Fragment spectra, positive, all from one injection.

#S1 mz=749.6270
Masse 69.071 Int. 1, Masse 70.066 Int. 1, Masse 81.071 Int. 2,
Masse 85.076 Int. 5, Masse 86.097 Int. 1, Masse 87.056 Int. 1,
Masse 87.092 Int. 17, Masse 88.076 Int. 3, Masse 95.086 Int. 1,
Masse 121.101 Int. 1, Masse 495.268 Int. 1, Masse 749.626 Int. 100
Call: Small ions: 95.086 C7H11+, 88.076 C4H10NO+, 87.092 C4H11N2+, 85.076 C4H9N2+, 81.071 C6H9+, 70.066 C4H8N+. RT = 10.0 min

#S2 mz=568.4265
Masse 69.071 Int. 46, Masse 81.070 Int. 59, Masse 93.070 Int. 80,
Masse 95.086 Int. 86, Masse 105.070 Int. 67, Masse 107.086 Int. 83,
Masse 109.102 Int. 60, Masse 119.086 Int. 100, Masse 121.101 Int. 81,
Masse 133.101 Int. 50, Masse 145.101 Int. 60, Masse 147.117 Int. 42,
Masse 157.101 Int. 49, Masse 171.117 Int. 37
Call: Small ions: 171.117 C13H15+, 157.101 C12H13+, 147.117 C11H15+, 145.101 C11H13+, 133.101 C10H13+, 119.086 C9H11+, 109.102 C8H13+, 107.086 C8H11+, 105.070 C8H9+, 95.086 C7H11+, 93.070 C7H9+, 81.070 C6H9+. RT = 10.0 min

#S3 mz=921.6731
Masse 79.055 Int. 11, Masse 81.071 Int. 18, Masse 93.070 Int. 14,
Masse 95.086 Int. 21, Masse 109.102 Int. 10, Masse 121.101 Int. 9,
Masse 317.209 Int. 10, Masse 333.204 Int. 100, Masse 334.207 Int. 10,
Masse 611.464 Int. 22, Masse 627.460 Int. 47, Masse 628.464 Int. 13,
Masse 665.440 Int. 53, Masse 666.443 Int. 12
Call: Small ions: 109.102 C8H13+, 95.086 C7H11+, 93.070 C7H9+, 81.071 C6H9+, 79.055 C6H7+. RT = 9.9 min

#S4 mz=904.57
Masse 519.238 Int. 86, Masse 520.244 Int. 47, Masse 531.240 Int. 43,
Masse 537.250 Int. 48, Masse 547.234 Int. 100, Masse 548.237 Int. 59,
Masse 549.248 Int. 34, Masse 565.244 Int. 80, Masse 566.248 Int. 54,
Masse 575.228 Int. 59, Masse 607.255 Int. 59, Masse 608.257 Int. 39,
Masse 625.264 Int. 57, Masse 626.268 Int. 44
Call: Ion formula probably C55H75N4O7+. What was isolated is the M+1 isotope of that ion. Estimated probability 0.69. RT = 9.9 min

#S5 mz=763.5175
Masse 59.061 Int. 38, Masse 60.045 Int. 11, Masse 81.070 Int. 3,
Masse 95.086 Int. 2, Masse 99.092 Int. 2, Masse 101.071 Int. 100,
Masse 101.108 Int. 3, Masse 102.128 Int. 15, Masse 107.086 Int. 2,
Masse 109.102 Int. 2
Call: Small ions: 102.128 C6H16N+, 101.071 C4H9N2O+. RT = 10.0 min

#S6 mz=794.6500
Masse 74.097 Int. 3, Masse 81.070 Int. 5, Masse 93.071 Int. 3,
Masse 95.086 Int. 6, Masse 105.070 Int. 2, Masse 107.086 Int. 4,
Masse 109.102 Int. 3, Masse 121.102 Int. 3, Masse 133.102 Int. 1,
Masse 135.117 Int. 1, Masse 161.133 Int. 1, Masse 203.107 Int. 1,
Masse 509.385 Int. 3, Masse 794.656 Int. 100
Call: Small ions: 161.133 C12H17+, 135.117 C10H15+, 133.102 C10H13+, 109.102 C8H13+, 107.086 C8H11+, 105.070 C8H9+, 95.086 C7H11+, 81.070 C6H9+. RT = 9.5 min

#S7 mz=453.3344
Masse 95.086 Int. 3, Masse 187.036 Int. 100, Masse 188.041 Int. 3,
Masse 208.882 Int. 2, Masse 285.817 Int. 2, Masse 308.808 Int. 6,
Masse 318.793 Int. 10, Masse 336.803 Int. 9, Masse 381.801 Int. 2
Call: Unknown. RT = 9.4 min

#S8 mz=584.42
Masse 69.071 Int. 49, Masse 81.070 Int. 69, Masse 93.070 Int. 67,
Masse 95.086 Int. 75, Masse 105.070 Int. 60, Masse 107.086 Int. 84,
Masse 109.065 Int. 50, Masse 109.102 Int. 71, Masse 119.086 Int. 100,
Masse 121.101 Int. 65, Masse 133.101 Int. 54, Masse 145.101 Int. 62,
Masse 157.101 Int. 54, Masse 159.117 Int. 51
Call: Small ions: 159.117 C12H15+, 157.101 C12H13+, 145.101 C11H13+, 133.101 C10H13+, 119.086 C9H11+, 109.102 C8H13+, 109.065 C7H9O+, 107.086 C8H11+, 105.070 C8H9+, 95.086 C7H11+, 93.070 C7H9+, 81.070 C6H9+. RT = 10.1 min

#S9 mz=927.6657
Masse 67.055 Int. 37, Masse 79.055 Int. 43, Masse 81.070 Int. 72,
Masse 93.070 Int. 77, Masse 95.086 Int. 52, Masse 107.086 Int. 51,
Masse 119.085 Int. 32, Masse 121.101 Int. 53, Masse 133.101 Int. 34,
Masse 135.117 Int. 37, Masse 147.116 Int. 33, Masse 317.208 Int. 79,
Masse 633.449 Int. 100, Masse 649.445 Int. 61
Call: Small ions: 135.117 C10H15+, 133.101 C10H13+, 119.085 C9H11+, 107.086 C8H11+, 95.086 C7H11+, 93.070 C7H9+, 81.070 C6H9+, 79.055 C6H7+, 67.055 C5H7+. RT = 9.4 min

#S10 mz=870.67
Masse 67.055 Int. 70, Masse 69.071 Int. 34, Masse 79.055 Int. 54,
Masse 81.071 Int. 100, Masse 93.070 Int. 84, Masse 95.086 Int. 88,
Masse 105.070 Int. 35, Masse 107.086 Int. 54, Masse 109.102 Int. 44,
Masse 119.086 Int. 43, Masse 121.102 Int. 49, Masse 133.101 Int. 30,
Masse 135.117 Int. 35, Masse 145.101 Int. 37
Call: Small ions: 145.101 C11H13+, 135.117 C10H15+, 133.101 C10H13+, 119.086 C9H11+, 109.102 C8H13+, 107.086 C8H11+, 105.070 C8H9+, 95.086 C7H11+, 93.070 C7H9+, 81.071 C6H9+, 79.055 C6H7+. RT = 9.4 min

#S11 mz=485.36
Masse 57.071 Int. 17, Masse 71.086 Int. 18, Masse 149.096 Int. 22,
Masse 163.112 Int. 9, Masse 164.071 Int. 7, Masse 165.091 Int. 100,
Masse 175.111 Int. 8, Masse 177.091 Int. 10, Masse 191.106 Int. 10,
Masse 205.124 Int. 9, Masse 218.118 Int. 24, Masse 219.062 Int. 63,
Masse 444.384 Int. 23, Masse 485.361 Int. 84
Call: Small ions: 163.112 C11H15O+, 149.096 C10H13O+, 71.086 C5H11+. RT = 9.6 min

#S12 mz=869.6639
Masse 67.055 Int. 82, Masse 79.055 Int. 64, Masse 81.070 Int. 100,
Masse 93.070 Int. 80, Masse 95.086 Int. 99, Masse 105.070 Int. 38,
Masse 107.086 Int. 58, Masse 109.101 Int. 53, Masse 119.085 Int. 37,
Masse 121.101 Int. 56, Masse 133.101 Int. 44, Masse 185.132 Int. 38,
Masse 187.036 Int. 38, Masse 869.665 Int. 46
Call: Small ions: 133.101 C10H13+, 119.085 C9H11+, 109.101 C8H13+, 107.086 C8H11+, 105.070 C8H9+, 95.086 C7H11+, 93.070 C7H9+, 81.070 C6H9+, 79.055 C6H7+, 67.055 C5H7+. RT = 9.4 min

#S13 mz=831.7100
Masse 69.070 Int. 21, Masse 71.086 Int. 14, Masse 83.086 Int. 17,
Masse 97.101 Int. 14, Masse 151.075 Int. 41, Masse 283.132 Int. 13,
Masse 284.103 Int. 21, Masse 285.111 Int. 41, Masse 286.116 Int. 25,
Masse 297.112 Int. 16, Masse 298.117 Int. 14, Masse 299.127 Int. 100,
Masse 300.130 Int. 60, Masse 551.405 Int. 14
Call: Small ions: 97.101 C7H13+, 83.086 C6H11+, 71.086 C5H11+, 69.070 C5H9+. RT = 9.4 min

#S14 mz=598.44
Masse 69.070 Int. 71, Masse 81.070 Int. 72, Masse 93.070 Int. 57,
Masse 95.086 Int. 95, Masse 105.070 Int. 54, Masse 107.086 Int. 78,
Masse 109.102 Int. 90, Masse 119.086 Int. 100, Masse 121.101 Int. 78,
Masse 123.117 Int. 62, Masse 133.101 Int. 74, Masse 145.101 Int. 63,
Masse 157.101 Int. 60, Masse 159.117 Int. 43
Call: Small ions: 159.117 C12H15+, 157.101 C12H13+, 145.101 C11H13+, 133.101 C10H13+, 123.117 C9H15+, 119.086 C9H11+, 109.102 C8H13+, 107.086 C8H11+, 105.070 C8H9+, 95.086 C7H11+, 93.070 C7H9+, 81.070 C6H9+, 69.070 C5H9+. RT = 9.7 min

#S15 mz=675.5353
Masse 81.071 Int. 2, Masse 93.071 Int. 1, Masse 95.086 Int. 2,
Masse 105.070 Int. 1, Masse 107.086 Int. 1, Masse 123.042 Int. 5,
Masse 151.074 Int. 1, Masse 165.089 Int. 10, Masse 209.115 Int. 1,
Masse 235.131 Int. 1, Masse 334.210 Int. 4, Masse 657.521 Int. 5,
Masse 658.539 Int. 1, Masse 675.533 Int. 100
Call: Small ions: 107.086 C8H11+, 105.070 C8H9+, 95.086 C7H11+, 93.071 C7H9+. RT = 9.9 min

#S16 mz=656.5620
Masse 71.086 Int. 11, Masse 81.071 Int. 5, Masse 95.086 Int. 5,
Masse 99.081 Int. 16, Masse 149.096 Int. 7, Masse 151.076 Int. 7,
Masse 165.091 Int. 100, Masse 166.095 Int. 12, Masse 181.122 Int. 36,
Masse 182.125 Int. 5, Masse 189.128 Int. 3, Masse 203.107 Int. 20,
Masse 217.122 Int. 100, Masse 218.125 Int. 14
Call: Small ions: 149.096 C10H13O+, 99.081 C6H11O+, 95.086 C7H11+, 81.071 C6H9+, 71.086 C5H11+. RT = 10.2 min

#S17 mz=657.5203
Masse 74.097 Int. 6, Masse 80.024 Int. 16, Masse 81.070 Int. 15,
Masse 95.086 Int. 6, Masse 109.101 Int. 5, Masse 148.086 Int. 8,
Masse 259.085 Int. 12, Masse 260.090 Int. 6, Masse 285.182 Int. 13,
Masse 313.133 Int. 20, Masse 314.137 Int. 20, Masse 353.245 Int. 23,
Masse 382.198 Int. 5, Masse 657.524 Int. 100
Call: Small ions: 109.101 C8H13+, 95.086 C7H11+, 81.070 C6H9+, 74.097 C4H12N+. RT = 9.6 min

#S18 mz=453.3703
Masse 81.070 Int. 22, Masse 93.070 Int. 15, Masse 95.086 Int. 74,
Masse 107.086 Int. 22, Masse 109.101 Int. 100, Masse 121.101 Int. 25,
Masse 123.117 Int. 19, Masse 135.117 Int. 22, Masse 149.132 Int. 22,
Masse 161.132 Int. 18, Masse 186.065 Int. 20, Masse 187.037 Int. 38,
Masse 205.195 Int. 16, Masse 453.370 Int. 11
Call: Small ions: 161.132 C12H17+, 149.132 C11H17+, 135.117 C10H15+, 123.117 C9H15+, 109.101 C8H13+, 107.086 C8H11+, 95.086 C7H11+, 93.070 C7H9+, 81.070 C6H9+. RT = 9.6 min

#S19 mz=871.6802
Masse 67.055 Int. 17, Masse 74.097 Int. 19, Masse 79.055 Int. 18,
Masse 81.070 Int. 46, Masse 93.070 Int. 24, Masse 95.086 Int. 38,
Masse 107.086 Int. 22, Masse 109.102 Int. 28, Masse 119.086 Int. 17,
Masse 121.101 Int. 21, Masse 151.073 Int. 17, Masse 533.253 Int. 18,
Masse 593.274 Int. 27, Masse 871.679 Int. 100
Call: Small ions: 119.086 C9H11+, 109.102 C8H13+, 107.086 C8H11+, 95.086 C7H11+, 93.070 C7H9+, 81.070 C6H9+, 79.055 C6H7+, 74.097 C4H12N+, 67.055 C5H7+. RT = 9.7 min

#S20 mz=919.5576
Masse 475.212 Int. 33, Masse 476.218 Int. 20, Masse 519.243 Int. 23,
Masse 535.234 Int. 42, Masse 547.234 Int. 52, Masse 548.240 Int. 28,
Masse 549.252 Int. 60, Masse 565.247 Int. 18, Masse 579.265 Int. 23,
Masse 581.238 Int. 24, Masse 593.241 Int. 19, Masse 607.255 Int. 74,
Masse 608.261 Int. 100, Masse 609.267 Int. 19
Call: Unassigned. RT = 10.1 min

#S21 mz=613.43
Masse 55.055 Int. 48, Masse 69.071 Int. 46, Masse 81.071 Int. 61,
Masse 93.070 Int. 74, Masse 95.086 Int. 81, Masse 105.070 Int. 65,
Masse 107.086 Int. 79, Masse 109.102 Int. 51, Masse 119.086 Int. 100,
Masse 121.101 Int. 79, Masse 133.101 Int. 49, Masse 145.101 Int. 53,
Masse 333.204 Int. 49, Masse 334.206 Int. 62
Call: Small ions: 145.101 C11H13+, 133.101 C10H13+, 119.086 C9H11+, 109.102 C8H13+, 107.086 C8H11+, 105.070 C8H9+, 95.086 C7H11+, 93.070 C7H9+, 81.071 C6H9+. RT = 10.1 min

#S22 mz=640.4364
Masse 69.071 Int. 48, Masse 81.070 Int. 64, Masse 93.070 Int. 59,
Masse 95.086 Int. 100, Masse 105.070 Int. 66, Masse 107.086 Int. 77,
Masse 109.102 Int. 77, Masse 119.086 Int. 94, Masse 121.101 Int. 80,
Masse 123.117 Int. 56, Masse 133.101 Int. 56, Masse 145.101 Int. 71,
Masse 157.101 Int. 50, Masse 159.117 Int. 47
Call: Small ions: 159.117 C12H15+, 157.101 C12H13+, 145.101 C11H13+, 133.101 C10H13+, 123.117 C9H15+, 119.086 C9H11+, 109.102 C8H13+, 107.086 C8H11+, 105.070 C8H9+, 95.086 C7H11+, 93.070 C7H9+, 81.070 C6H9+. RT = 10.1 min

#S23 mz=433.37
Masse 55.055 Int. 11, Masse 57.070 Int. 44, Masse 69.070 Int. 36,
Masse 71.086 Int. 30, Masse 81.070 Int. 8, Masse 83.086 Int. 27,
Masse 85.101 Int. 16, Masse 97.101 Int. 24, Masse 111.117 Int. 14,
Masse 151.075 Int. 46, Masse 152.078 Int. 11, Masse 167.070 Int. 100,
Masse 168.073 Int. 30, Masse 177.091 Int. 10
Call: Small ions: 111.117 C8H15+, 97.101 C7H13+, 85.101 C6H13+, 83.086 C6H11+, 81.070 C6H9+, 71.086 C5H11+, 69.070 C5H9+, 57.070 C4H9+. RT = 9.4 min

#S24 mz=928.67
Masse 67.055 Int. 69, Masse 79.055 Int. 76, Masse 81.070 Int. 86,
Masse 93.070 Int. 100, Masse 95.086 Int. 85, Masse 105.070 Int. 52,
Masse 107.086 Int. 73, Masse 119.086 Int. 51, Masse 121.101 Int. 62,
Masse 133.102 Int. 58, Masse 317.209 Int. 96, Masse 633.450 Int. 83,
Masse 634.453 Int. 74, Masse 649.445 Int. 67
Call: Small ions: 133.102 C10H13+, 119.086 C9H11+, 107.086 C8H11+, 105.070 C8H9+, 95.086 C7H11+, 93.070 C7H9+, 81.070 C6H9+, 79.055 C6H7+. RT = 9.4 min

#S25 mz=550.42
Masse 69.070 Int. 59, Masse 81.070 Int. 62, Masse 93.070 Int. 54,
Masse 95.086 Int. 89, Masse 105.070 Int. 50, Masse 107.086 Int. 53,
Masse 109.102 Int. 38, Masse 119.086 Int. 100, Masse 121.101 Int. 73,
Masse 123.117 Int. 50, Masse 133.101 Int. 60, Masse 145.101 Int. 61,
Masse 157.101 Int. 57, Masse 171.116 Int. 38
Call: Small ions: 171.116 C13H15+, 157.101 C12H13+, 145.101 C11H13+, 133.101 C10H13+, 123.117 C9H15+, 119.086 C9H11+, 109.102 C8H13+, 107.086 C8H11+, 105.070 C8H9+, 95.086 C7H11+, 93.070 C7H9+, 81.070 C6H9+, 69.070 C5H9+. RT = 9.7 min

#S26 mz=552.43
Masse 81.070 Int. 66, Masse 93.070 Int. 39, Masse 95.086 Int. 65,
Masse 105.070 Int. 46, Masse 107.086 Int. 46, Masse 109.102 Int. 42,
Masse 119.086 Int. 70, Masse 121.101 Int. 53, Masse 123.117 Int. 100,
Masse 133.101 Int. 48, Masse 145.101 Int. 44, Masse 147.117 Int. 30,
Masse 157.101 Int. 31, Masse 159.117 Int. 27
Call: Small ions: 159.117 C12H15+, 157.101 C12H13+, 147.117 C11H15+, 145.101 C11H13+, 133.101 C10H13+, 123.117 C9H15+, 119.086 C9H11+, 109.102 C8H13+, 107.086 C8H11+, 105.070 C8H9+, 95.086 C7H11+, 93.070 C7H9+, 81.070 C6H9+. RT = 9.5 min

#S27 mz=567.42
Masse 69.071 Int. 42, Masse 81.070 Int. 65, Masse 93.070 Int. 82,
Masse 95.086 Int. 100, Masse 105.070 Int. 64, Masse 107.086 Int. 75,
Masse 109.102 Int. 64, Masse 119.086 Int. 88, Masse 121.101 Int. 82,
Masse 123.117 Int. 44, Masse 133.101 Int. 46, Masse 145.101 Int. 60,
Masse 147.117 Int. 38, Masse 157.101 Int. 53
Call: Small ions: 157.101 C12H13+, 147.117 C11H15+, 145.101 C11H13+, 133.101 C10H13+, 123.117 C9H15+, 119.086 C9H11+, 109.102 C8H13+, 107.086 C8H11+, 105.070 C8H9+, 95.086 C7H11+, 93.070 C7H9+, 81.070 C6H9+. RT = 10.0 min

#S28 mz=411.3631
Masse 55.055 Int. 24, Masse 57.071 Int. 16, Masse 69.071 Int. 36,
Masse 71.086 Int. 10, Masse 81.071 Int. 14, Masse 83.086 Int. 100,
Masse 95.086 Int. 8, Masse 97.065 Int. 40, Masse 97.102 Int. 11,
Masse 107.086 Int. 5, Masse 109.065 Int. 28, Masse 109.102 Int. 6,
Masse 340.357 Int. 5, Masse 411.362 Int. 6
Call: Small ions: 109.102 C8H13+, 109.065 C7H9O+, 107.086 C8H11+, 97.102 C7H13+, 97.065 C6H9O+, 95.086 C7H11+, 83.086 C6H11+, 81.071 C6H9+. RT = 9.8 min

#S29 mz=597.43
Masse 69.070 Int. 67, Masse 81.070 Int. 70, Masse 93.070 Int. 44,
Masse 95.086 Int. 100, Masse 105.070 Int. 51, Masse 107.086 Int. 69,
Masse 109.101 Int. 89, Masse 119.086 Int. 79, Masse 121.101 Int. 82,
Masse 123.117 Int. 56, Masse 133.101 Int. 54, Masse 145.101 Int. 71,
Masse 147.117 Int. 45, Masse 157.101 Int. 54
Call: Small ions: 157.101 C12H13+, 147.117 C11H15+, 145.101 C11H13+, 133.101 C10H13+, 123.117 C9H15+, 119.086 C9H11+, 109.101 C8H13+, 107.086 C8H11+, 105.070 C8H9+, 95.086 C7H11+, 93.070 C7H9+, 81.070 C6H9+, 69.070 C5H9+. RT = 9.7 min

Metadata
Source: Euphorbiaceae
Mass spectrometer: Q-Exactive Plus
Preparation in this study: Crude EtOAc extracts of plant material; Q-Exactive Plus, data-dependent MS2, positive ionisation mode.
Method: Q-Exactive Plus, ddMS2, positive mode
Setting: New Caledonia
Material: plant crude extract
Extract: ethyl acetate
Study: New Caledonian Euphorbiaceae part1
Accession: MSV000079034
